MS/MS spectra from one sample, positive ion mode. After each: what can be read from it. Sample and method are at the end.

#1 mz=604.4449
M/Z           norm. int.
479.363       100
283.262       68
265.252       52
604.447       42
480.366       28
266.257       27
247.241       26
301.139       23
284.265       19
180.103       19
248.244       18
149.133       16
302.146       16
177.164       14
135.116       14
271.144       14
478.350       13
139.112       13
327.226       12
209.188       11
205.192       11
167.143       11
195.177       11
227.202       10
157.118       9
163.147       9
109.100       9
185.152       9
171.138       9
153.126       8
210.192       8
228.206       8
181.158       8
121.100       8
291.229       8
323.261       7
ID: Fragments with one fitting formula: 149.133 C11H17+. Elutes at 613 s.

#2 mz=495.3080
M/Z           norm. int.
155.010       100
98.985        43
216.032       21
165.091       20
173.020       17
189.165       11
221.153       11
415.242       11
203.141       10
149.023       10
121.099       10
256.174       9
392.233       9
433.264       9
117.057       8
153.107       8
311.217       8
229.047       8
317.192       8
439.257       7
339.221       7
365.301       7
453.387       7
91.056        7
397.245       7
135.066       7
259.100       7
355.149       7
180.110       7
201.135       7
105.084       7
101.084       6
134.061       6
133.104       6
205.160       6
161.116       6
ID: Best ion formula, uncertain: C24H48O8P+. A better scan would help confirm this. Elutes at 604 s.
Peak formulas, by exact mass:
- 98.985 H4O4P+
- 135.066 C5H11O4+
- 149.023 C8H5O3+
- 155.010 C3H8O5P+
- 161.116 C8H17O3+
- 165.091 C10H13O2+
- 173.020 C3H10O6P+
- 189.165 C14H21+
- 203.141 C14H19O+
- 205.160 C14H21O+
- 221.153 C14H21O2+
- 355.149 C14H28O8P+
- 365.301 C23H41O3+
- 415.242 C18H40O8P+ (C6H8 lost)

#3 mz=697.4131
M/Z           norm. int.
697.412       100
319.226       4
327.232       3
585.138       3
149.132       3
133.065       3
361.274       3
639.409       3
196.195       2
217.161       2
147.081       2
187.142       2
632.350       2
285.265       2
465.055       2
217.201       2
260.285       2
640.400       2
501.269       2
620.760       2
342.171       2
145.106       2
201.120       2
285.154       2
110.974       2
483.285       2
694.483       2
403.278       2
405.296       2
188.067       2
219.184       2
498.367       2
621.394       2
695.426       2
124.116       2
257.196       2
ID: C35H62NaO12+; most likely C35H62O12 as [M+Na]+. No structure assigned. This ion alone may not settle the call. Elutes at 605 s.
Peak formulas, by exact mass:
- 133.065 C9H9O+
- 147.081 C10H11O+
- 149.132 C11H17+
- 285.154 C11H25O8+
- 361.274 C23H37O3+
- 403.278 C23H40NaO4+
- 697.412 C35H62NaO12+ precursor

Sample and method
The study covers: Homo sapiens, Rattus norvegicus
MS platform: maXis
Preparation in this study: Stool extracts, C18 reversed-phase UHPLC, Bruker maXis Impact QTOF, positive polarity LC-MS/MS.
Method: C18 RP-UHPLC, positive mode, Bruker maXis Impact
Material: stool
Project: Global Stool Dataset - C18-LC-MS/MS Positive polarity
Tags: Stool
Accession: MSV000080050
